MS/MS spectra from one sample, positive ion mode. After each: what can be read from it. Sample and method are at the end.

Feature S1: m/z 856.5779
117.094 : 2
133.087 : 3
177.114 : 3
184.075 : 100
185.081 : 6
379.284 : 12 C23H39O4+
380.285 : 2
381.307 : 5
497.381 : 7
498.383 : 3
511.361 : 2
512.370 : 2
513.373 : 3
525.419 : 2
671.498 : 3
673.505 : 4
675.494 : 2
794.493 : 3
795.476 : 5
796.491 : 3
797.495 : 10
798.500 : 3
799.508 : 6
800.508 : 3
852.567 : 3
853.566 : 8
854.553 : 9
856.571 : 18
Annotation?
Likely the lipid PC 42:9 (C50H82NO8P, [M+H]+). Eluted at 7.9 min.

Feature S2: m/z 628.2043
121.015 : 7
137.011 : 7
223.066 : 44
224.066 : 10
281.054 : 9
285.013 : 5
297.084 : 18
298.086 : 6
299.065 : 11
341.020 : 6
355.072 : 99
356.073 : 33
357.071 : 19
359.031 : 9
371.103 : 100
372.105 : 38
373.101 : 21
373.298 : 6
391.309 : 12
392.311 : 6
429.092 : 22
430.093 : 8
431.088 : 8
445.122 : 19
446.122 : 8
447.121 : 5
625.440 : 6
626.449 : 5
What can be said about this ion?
Reads as siloxane background ion. This scan alone may not settle the call. Eluted at 8.8 min.

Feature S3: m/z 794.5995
89.061 : 3
101.061 : 4
117.094 : 2
133.087 : 4
175.133 : 3
177.115 : 3
184.075 : 100 C12H10NO+
185.079 : 7
497.384 : 3
511.358 : 3
512.361 : 2
513.372 : 3
790.556 : 3
791.493 : 3
791.564 : 3
792.498 : 4
792.572 : 10
794.592 : 12
What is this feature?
C46H85NO7P+; most likely C46H84NO7P as [M+H]+. No structure assigned. Likely class: Glycerophospholipids. Eluted at 8.1 min.

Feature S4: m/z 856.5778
89.061 : 3
104.109 : 2
117.092 : 3
177.115 : 2
184.075 : 100 C12H10NO+
185.080 : 4
379.283 : 3
381.299 : 5 C23H41O4+
382.309 : 2
497.385 : 5
511.362 : 6
512.360 : 2
513.376 : 5
514.371 : 3
670.494 : 3
671.483 : 3
673.500 : 3
675.520 : 3
794.508 : 5 C47H73NO7P+ (loss of C3H10O)
795.484 : 3
796.493 : 3
797.493 : 7
798.496 : 3
799.519 : 5 C47H76O8P+ (loss of C3H7N)
852.513 : 3
853.562 : 9
854.561 : 5
856.572 : 14
Which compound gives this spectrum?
A weak lead: PC 42:9, C50H82NO8P, [M+H]+. This scan alone may not settle the call. Eluted at 7.8 min.

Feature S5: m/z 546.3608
86.099 : 15
104.107 : 26 C5H14NO+
121.015 : 17
125.002 : 11
146.986 : 16 C4H4O4P+
184.078 : 19 C12H10NO+
193.053 : 11
223.118 : 15
239.115 : 18
277.216 : 36 C18H29O2+
289.207 : 12
291.230 : 20 C19H31O2+
305.246 : 75 C20H33O2+
306.253 : 14
307.213 : 17
307.266 : 15 C20H35O2+
308.212 : 11
319.227 : 18 C20H31O3+
321.238 : 12
341.303 : 16 C21H41O3+
487.282 : 100 C25H44O7P+ (loss of C3H9N)
488.282 : 22
506.356 : 23
526.422 : 11
527.430 : 11
528.439 : 17
543.342 : 51
544.347 : 38
Best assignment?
A weak lead: LPC 20:3, C28H52NO7P, [M+H]+. This scan alone may not settle the call. Eluted at 6.6 min.

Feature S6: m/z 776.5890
87.046 : 3
89.061 : 7
101.061 : 3
108.088 : 2
115.076 : 8 C6H11O2+
117.092 : 11 C6H13O2+
124.083 : 3
133.087 : 8
166.091 : 2
175.133 : 4 C9H19O3+
177.111 : 3
184.076 : 100 C12H10NO+
185.078 : 5
186.123 : 2
233.175 : 9
306.278 : 4 C20H36NO+
443.351 : 2
497.388 : 5
498.386 : 2
758.568 : 3
759.567 : 2
772.536 : 2
772.678 : 5
773.564 : 4
773.677 : 5
774.561 : 14
774.674 : 3
776.582 : 10
What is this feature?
Tentative composition C46H83NO6P+. Another ion of the same compound would help confirm this. Eluted at 8.7 min.

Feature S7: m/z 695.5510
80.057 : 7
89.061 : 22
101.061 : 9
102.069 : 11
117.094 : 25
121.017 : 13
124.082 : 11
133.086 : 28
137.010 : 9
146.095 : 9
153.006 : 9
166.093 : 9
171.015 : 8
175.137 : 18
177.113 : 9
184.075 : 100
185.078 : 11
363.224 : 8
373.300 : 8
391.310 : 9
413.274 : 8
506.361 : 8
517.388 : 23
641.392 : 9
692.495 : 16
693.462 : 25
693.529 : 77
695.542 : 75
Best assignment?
Reads as inorganic or metal-containing ion. This scan alone may not settle the call. Eluted at 8.3 min.

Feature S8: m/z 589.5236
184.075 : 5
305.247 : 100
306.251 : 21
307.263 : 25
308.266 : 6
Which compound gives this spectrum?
Tentative composition C36H70NaO4+. Eluted at 7.6 min.

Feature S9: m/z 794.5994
87.046 : 2
89.062 : 4
115.077 : 5
117.092 : 5 C6H13O2+
133.088 : 10
166.092 : 4
175.135 : 8 C9H19O3+
177.114 : 5
184.076 : 100 C12H10NO+
185.078 : 5
186.081 : 4
233.178 : 2
790.563 : 6
791.512 : 6
792.504 : 7
792.578 : 11
794.590 : 15
Best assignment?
Likely the lipid PC O-38:5 (C46H84NO7P, [M+H]+). Eluted at 8.8 min.

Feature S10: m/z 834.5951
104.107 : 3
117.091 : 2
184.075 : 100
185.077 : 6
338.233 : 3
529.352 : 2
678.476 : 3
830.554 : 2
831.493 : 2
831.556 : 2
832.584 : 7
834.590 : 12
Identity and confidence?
C48H85NO8P+; most likely C48H84NO8P as [M+H]+. No structure assigned. Eluted at 6.5 min.

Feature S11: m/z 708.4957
89.061 : 8
104.110 : 3
124.082 : 2
125.000 : 5 C2H6O4P+
131.072 : 2
133.088 : 16
165.091 : 3
177.116 : 11
178.116 : 4
184.075 : 100
185.077 : 9
233.186 : 6
275.237 : 2
277.222 : 2
278.222 : 3
319.230 : 5
321.241 : 9 C20H33O3+
335.221 : 2
349.263 : 2
367.264 : 5
381.256 : 4
409.184 : 2
409.277 : 4
413.247 : 2
429.268 : 3
478.323 : 5
691.466 : 3
706.447 : 3
What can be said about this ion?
Tentative composition C40H71NO7P+. Eluted at 5.9 min.

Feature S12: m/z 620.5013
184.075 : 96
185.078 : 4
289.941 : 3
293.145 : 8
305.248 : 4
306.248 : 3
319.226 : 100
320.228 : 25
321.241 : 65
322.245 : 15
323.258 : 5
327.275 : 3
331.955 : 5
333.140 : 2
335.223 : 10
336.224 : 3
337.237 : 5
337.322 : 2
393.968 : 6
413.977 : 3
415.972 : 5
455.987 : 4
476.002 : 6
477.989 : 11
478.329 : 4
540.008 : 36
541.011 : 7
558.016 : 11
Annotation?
Tentative composition C34H71NO6P+. Eluted at 6.3 min.

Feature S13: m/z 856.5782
133.085 : 3
177.113 : 2
184.075 : 100
185.079 : 4
379.284 : 12 C23H39O4+
380.290 : 3
381.302 : 3
497.383 : 8
511.361 : 6
512.369 : 3
513.373 : 4
671.488 : 2
673.507 : 3
675.527 : 2
794.490 : 4
795.486 : 5
797.493 : 7
798.501 : 2
799.506 : 5
800.515 : 2
852.589 : 2
853.557 : 6
854.564 : 5
856.571 : 9
What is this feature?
A weak lead: PC 42:9, C50H82NO8P, [M+H]+. This scan alone may not settle the call. Eluted at 7.8 min.

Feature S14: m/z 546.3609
86.098 : 12
104.108 : 44 C5H14NO+
105.111 : 4
121.014 : 6
137.009 : 6
146.984 : 16
171.014 : 4
184.074 : 12
205.111 : 8
209.049 : 8
221.105 : 6
223.120 : 8
239.115 : 4
277.213 : 8
291.228 : 8
305.247 : 33
306.250 : 7
307.213 : 7
307.266 : 9 C20H35O2+
341.309 : 17
487.281 : 100 C23H45NaO7P+ (loss of C3H9N)
488.282 : 34
506.365 : 8 C26H53NO6P+ (loss of HNaO)
527.437 : 7
543.346 : 18
543.415 : 4
544.356 : 15
546.361 : 17
Annotation?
A weak lead: LPC 18:0, C26H54NO7P, [M+Na]+. Eluted at 6.9 min.

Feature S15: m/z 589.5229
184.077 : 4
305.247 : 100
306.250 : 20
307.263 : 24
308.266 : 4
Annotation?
Tentative composition C36H70NaO4+. Eluted at 7.7 min.

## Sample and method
Mass spectrometer: maXis
Run details: run type: blank
Title: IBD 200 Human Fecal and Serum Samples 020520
Keywords: human, fecal, IBD
Accession: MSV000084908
